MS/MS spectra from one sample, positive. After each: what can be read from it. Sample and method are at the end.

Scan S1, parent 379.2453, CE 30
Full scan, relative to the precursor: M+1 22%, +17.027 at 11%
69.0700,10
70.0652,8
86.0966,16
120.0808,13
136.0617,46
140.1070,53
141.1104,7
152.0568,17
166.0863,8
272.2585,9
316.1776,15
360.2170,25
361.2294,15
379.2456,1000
By mass alone: 166.0863 C9H12NO2+, 140.1070 C8H14NO+, 136.0617 C5H6N5+, 120.0808 C8H10N+, 86.0966 C5H12N+, 70.0652 C4H8N+, 69.0700 C5H9+. Retention 208 s.

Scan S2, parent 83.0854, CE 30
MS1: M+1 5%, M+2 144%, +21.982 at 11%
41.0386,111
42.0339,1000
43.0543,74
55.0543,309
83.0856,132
Composition C6H11+; not identified further. Much of the strong signal is not assigned to this ion. Retention 195 s.

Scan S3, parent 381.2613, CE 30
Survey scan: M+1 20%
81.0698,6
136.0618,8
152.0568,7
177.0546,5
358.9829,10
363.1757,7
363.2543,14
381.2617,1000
Ion formula probably C20H38NaO5+. This scan alone may not settle the call. Retention 207 s.

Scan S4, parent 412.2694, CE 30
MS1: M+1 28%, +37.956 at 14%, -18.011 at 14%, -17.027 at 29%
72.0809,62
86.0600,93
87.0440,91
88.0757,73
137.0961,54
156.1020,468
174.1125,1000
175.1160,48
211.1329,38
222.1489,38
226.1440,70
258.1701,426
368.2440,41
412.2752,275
Formula candidates: C22H38NO6+, score 0.76. Under C22H38NO6+: fragment formulas: 368.2440 C20H34NO5+, 258.1701 C13H24NO4+, 226.1440 C12H20NO3+, 174.1125 C8H16NO3+, 156.1020 C8H14NO2+, 137.0961 C9H13O+, 87.0440 C4H7O2+. Retention 202 s.

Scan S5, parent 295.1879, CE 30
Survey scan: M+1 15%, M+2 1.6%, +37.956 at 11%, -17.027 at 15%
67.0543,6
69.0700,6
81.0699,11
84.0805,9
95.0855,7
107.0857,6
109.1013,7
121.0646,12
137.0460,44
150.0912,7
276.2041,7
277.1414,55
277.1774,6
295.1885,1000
Losses from the precursor: H2O to 277.1774. By mass alone: 137.0460 C5H5N4O+, 109.1013 C8H13+, 95.0855 C7H11+, 84.0805 C5H10N+, 81.0699 C6H9+, 69.0700 C5H9+, 67.0543 C5H7+. Retention 198 s.

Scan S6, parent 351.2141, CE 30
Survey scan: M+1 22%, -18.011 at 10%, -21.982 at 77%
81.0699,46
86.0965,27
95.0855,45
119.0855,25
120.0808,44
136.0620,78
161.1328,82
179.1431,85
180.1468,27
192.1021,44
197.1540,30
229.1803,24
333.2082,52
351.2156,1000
By mass alone: 161.1328 C12H17+, 136.0620 C5H6N5+, 120.0808 C8H10N+, 119.0855 C9H11+, 95.0855 C7H11+, 86.0965 C5H12N+, 81.0699 C6H9+. Retention 208 s.

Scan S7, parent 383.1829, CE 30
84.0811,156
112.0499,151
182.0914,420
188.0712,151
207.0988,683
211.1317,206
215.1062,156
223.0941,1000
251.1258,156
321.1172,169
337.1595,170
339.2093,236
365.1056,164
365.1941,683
By mass alone: 84.0811 C5H10N+. The spectrum may be mixed. Retention 206 s.

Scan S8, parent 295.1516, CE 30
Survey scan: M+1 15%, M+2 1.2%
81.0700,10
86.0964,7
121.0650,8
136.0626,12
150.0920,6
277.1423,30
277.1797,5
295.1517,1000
Losses from the precursor: H2O to 277.1423. By mass alone: 86.0964 C5H12N+, 81.0700 C6H9+. Retention 194 s.

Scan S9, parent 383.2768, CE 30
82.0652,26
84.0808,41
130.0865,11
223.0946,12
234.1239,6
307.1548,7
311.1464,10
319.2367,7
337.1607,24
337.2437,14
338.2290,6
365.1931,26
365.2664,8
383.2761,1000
By mass alone: 130.0865 C6H12NO2+, 84.0808 C5H10N+, 82.0652 C5H8N+. The spectrum may be mixed. Retention 202 s.

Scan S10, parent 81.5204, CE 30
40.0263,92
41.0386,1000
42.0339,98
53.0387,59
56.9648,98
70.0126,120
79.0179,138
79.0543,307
Not annotated. The spectrum may be mixed. Retention 199 s.

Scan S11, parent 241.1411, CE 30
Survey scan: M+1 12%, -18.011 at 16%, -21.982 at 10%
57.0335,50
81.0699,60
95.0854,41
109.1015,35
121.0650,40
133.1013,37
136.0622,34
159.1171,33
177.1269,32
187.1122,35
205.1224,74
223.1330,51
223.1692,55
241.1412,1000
By mass alone: 136.0622 C5H6N5+, 57.0335 C3H5O+. Retention 195 s.

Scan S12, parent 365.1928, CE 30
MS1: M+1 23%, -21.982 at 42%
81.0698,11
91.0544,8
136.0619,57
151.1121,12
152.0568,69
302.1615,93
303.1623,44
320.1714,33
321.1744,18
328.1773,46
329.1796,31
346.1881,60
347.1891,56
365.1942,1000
Ion formula probably C18H30NaO6+. This ion alone may not settle the call. Retention 202 s.

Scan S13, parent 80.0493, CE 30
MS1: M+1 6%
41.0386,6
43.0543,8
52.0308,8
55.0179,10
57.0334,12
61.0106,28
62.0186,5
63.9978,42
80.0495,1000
Ion formula probably C5H6N+. Retention 197 s.

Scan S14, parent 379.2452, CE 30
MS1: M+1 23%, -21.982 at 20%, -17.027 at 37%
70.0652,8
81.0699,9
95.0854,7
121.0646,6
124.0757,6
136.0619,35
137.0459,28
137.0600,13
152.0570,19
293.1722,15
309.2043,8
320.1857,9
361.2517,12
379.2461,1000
By mass alone: 137.0600 C8H9O2+, 137.0459 C5H5N4O+, 136.0619 C5H6N5+, 124.0757 C7H10NO+, 121.0646 C8H9O+, 95.0854 C7H11+, 81.0699 C6H9+, 70.0652 C4H8N+. Retention 194 s.

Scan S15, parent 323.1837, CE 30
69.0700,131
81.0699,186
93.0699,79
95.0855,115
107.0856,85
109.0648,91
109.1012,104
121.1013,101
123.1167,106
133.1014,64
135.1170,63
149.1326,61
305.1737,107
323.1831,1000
C16H28NaO5+; most likely C16H28O5 as [M+Na]+. No structure assigned. (p = 0.76) The spectrum may be mixed. Retention 202 s.
Fragment ions: 69.0700 = C5H9+; 81.0699 = C6H9+; 93.0699 = C7H9+; 95.0855 = C7H11+; 107.0856 = C8H11+; 109.0648 = C7H9O+; 109.1012 = C8H13+; 121.1013 = C9H13+; 123.1167 = C9H15+; 133.1014 = C10H13+; 135.1170 = C10H15+; 149.1326 = C11H17+; 323.1831 = C16H28NaO5+ (precursor)

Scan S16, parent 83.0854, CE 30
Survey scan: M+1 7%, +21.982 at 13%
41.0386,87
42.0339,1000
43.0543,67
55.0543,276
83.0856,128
Composition C6H11+; not identified further. Much of the strong signal is not assigned to this ion. Retention 207 s.

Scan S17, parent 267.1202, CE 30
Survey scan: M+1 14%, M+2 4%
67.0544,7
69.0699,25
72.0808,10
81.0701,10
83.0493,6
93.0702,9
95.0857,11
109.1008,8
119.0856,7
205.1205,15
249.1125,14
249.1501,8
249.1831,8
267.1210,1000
C12H20NaO5+; most likely C12H20O5 as [M+Na]+. No structure assigned. This scan alone may not settle the call. (p = 0.82). Retention 201 s.
Fragment ions: 67.0544 = C5H7+; 69.0699 = C5H9+; 81.0701 = C6H9+; 83.0493 = C5H7O+; 93.0702 = C7H9+; 95.0857 = C7H11+; 109.1008 = C8H13+; 119.0856 = C9H11+; 205.1205 = C11H18NaO2+ (loss of CH2O3); 267.1210 = C12H20NaO5+ (precursor)

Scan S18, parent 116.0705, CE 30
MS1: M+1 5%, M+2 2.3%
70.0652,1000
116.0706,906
[M+H]+ of C5H9NO2; best candidate, uncertain: Proline, O=C(O)C1CCCN1. (p = 0.54). Retention 204 s.
Fragment ions: 70.0652 = C4H8N+ (loss of CH2O2); 116.0706 = C5H10NO2+ (precursor)
Possible structures for C5H9NO2 [M+H]+ (probability): 54% Proline, O=C(O)C1CCCN1; 46% not listed

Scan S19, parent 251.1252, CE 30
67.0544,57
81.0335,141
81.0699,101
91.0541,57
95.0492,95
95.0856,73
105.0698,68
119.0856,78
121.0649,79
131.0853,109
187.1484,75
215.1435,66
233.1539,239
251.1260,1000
C12H20NaO4+; most likely C12H20O4 as [M+Na]+. No structure assigned. (p = 0.76) The spectrum may be mixed. Retention 202 s.
Fragment ions: 67.0544 = C5H7+; 81.0335 = C5H5O+; 81.0699 = C6H9+; 91.0541 = C7H7+; 95.0492 = C6H7O+; 95.0856 = C7H11+; 105.0698 = C8H9+; 119.0856 = C9H11+; 121.0649 = C8H9O+; 131.0853 = C10H11+; 251.1260 = C12H20NaO4+ (precursor)

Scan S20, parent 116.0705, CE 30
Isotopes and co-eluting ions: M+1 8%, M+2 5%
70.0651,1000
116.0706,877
[M+H]+ of C5H9NO2; best candidate, uncertain: Proline, O=C(O)C1CCCN1. Class: Carboxylic acids and derivatives. (p = 0.54). Retention 197 s.
Fragment ions: 70.0651 = C4H8N+ (loss of CH2O2); 116.0706 = C5H10NO2+ (precursor)
Possible structures for C5H9NO2 [M+H]+ (probability): 54% Proline, O=C(O)C1CCCN1; 46% not listed

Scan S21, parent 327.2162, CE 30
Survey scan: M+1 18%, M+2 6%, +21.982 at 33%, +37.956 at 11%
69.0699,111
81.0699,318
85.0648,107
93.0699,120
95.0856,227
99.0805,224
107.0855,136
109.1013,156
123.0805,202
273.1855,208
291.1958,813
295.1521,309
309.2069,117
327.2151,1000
Losses from the precursor: H2O to 309.2069, 2 H2O to 291.1958, 3 H2O to 273.1855. By mass alone: 123.0805 C8H11O+, 109.1013 C8H13+, 107.0855 C8H11+, 99.0805 C6H11O+, 95.0856 C7H11+, 93.0699 C7H9+, 85.0648 C5H9O+, 81.0699 C6H9+, 69.0699 C5H9+. Retention 206 s.

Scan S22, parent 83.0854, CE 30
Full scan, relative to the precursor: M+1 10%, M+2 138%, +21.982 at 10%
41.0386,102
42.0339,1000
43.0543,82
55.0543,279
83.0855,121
Composition C6H11+; not identified further. Much of the strong signal is not assigned to this ion. Retention 201 s.

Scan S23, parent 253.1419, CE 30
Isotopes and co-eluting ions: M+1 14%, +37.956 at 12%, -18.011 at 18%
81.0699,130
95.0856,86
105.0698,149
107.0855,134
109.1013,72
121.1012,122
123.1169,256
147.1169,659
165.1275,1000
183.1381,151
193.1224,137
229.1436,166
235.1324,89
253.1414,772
Ion formula probably C12H22NaO4+. This scan alone may not settle the call. (p = 0.76). Retention 207 s.
Fragment ions: 81.0699 = C6H9+; 95.0856 = C7H11+; 105.0698 = C8H9+; 107.0855 = C8H11+; 109.1013 = C8H13+; 121.1012 = C9H13+; 123.1169 = C9H15+; 147.1169 = C11H15+; 165.1275 = C11H17O+ (loss of CH5NaO3); 183.1381 = C11H19O2+ (loss of CH3NaO2); 193.1224 = C12H17O2+ (loss of H5NaO2); 229.1436 = C12H21O4+ (loss of HNa); 253.1414 = C12H22NaO4+ (precursor)
Possible structures for C12H22O4 [M+Na]+ (probability): 16% Dodecanedioic acid, O=C(O)CCCCCCCCCCC(=O)O; 84% not listed

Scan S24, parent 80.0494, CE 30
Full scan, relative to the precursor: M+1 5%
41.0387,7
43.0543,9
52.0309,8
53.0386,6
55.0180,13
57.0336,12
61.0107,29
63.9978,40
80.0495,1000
Ion formula probably C5H6N+. Retention 204 s.

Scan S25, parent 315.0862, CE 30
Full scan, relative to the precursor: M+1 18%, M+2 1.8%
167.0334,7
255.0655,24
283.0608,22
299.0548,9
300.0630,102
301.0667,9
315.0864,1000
Likely Odoratin, COc1ccc(-c2coc3cc(O)c(OC)cc3c2=O)cc1O or a close isomer (C17H14O6, [M+H]+). Class: Isoflavonoids. (p = 0.88). Retention 203 s.
Fragment ions: 167.0334 = C8H7O4+; 255.0655 = C15H11O4+ (loss of C2H4O2); 283.0608 = C16H11O5+ (loss of CH4O); 299.0548 = C16H11O6+ (loss of CH4); 300.0630 = C16H12O6+•; 315.0864 = C17H15O6+ (precursor)
Possible structures for C17H14O6 [M+H]+ (probability): 21% 7,3'-Di-O-methylorobol, COc1cc(O)c2c(=O)c(-c3ccc(O)c(OC)c3)coc2c1; 8% Odoratin, COc1ccc(-c2coc3cc(O)c(OC)cc3c2=O)cc1O; 71% not listed

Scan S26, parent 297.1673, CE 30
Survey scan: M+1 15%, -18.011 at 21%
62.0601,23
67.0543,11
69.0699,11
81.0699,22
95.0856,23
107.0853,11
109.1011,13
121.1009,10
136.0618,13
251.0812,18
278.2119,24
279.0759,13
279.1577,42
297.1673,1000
Losses from the precursor: H2O to 279.1577. By mass alone: 136.0618 C5H6N5+, 121.1009 C9H13+, 109.1011 C8H13+, 107.0853 C8H11+, 95.0856 C7H11+, 81.0699 C6H9+, 69.0699 C5H9+, 67.0543 C5H7+, 62.0601 C2H8NO+. Retention 204 s.

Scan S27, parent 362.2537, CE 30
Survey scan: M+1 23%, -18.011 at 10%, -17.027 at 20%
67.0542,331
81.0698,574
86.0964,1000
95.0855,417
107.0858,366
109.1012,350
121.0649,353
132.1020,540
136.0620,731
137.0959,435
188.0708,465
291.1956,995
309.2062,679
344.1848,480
Composition C18H36NO6+; not identified further. This scan alone may not settle the call. (p = 0.98). Retention 199 s.
Fragment ions: 67.0542 = C5H7+; 81.0698 = C6H9+; 95.0855 = C7H11+; 107.0858 = C8H11+; 109.1012 = C8H13+; 121.0649 = C8H9O+; 137.0959 = C9H13O+; 291.1956 = C18H27O3+ (loss of H9NO3); 309.2062 = C18H29O4+ (loss of 2 H2O + NH3)

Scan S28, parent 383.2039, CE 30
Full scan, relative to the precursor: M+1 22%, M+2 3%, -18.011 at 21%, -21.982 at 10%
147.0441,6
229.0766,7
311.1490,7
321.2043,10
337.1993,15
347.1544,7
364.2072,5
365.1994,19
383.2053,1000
Ion formula probably C18H32NaO7+. Retention 196 s.

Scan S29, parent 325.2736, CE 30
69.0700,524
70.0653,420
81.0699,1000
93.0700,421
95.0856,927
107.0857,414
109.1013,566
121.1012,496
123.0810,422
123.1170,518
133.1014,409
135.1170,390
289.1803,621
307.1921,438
By mass alone: 135.1170 C10H15+, 123.1170 C9H15+, 123.0810 C8H11O+, 121.1012 C9H13+, 109.1013 C8H13+, 107.0857 C8H11+, 95.0856 C7H11+, 93.0700 C7H9+, 81.0699 C6H9+, 70.0653 C4H8N+, 69.0700 C5H9+. The spectrum may be mixed. Retention 204 s.

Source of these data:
Sample origin: Medicago sativa (alfalfa silage)
Instrument: Thermo Orbitrap Exploris 120
Material: alfalfa silage
Treatment: no inoculation (water spray control)
Method: positive mode
Run details: sample source: CK Silage; chromatography: Reversed phase; Phenomenex Kinetex HILIC (50 x 2.1 mm, 2.6 μm); factor: No inoculation
Dataset: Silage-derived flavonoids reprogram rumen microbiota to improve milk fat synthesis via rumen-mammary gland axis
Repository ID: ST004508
